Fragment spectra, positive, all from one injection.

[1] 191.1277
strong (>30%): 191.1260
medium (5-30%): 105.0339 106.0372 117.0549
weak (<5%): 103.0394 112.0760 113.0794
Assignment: Low-mass fragments fit 117.0549 C5H9O3+, 103.0394 C4H7O3+. Formula: undetermined. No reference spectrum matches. Eluted at 4.4 min.

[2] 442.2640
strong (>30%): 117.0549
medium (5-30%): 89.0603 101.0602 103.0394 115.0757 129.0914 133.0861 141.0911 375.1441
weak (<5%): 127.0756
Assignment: Fragments: 117.0549 C5H9O3+, 115.0757 C6H11O2+. C19H40NO10+; most likely C19H36O10 as [M+NH4]+. No structure assigned. Confidence 0.87. Eluted at 4.1 min.

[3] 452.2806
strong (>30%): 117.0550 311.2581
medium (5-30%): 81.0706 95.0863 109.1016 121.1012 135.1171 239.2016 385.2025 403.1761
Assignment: Low-mass fragments fit 135.1171 C10H15+, 121.1012 C9H13+, 117.0550 C5H9O3+, 109.1016 C8H13+, 95.0863 C7H11+. Tentative formulas, best first: C28H38NO4+ (87% of fragment height). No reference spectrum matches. Eluted at 5.3 min.

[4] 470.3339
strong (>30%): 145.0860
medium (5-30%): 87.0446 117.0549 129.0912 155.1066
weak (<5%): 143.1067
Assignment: Low-mass fragments fit 117.0549 C5H9O3+, 87.0446 C4H7O2+. Tentative formulas, best first: C22H48NO9+ (91% of fragment height). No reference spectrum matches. Eluted at 4.8 min.

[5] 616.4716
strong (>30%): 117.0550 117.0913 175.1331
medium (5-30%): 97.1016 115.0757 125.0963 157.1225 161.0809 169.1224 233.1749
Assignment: Low-mass fragments fit 117.0913 C6H13O2+, 117.0550 C5H9O3+, 115.0757 C6H11O2+, 97.1016 C7H13+. Tentative formulas, best first: C34H67NO6P+ (100% of fragment height). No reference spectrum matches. Eluted at 5.0 min.

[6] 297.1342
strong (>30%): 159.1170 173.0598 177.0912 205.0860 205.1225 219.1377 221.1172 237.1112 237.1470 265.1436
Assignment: C15H21O6+; most likely C15H20O6 as [M+H]+. No structure assigned. Confidence 0.86. Eluted at 5.0 min.

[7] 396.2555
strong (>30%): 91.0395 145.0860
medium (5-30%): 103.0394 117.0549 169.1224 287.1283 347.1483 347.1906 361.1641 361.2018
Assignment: Low-mass fragments fit 117.0549 C5H9O3+, 103.0394 C4H7O3+, 91.0395 C3H7O3+. Tentative formulas, best first: C22H38NO3S+ (52% of fragment height). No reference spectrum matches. Eluted at 4.9 min.

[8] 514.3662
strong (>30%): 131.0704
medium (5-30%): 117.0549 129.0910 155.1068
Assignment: Low-mass fragments fit 117.0549 C5H9O3+. Tentative formulas, best first: C28H53NO5P+ (100% of fragment height). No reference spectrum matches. Eluted at 4.8 min.

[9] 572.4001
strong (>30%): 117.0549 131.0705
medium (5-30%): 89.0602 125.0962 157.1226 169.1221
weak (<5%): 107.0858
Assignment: Best ion formula, uncertain: C40H50N3+. This ion alone may not settle the call. Much of the strong signal is not assigned to this ion. Eluted at 5.1 min.

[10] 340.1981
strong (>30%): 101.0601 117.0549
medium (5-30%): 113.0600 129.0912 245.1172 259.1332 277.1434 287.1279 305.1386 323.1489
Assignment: Low-mass fragments fit 117.0549 C5H9O3+, 101.0601 C5H9O2+. Formula: undetermined. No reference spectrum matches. Eluted at 3.8 min.

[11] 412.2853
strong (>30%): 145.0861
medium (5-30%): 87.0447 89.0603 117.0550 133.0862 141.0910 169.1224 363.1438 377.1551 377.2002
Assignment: Low-mass fragments fit 117.0550 C5H9O3+, 89.0603 C4H9O2+, 87.0447 C4H7O2+. Formula: undetermined. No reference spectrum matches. Eluted at 4.6 min.

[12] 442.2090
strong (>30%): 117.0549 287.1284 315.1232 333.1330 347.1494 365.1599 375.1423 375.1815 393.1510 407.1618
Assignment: Low-mass fragments fit 117.0549 C5H9O3+. Formula: undetermined. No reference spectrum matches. Eluted at 4.8 min.

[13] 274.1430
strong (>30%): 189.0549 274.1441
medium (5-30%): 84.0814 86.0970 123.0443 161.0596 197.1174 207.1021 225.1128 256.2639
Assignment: Peaks explained: 207.1021 C12H15O3+, 197.1174 C11H17O3+, 189.0549 C11H9O3+, 86.0970 C5H12N+. Best ion formula, uncertain: C16H20NO3+. Confidence 0.84. Eluted at 4.2 min.

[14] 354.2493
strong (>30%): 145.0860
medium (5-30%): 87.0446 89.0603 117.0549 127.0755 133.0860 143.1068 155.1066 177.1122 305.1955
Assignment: Best ion formula, uncertain: C16H36NO7+. This spectrum alone may not be enough to confirm it. Confidence 0.59. Eluted at 4.2 min.

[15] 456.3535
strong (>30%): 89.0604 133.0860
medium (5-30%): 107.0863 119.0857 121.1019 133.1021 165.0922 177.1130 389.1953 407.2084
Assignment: Low-mass fragments fit 133.1021 C10H13+, 121.1019 C9H13+, 119.0857 C9H11+, 107.0863 C8H11+, 89.0604 C4H9O2+. Formula: undetermined. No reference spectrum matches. Eluted at 5.2 min.

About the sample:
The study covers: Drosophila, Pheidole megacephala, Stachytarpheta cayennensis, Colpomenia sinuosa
Acquired on: Q Exactive
Preparation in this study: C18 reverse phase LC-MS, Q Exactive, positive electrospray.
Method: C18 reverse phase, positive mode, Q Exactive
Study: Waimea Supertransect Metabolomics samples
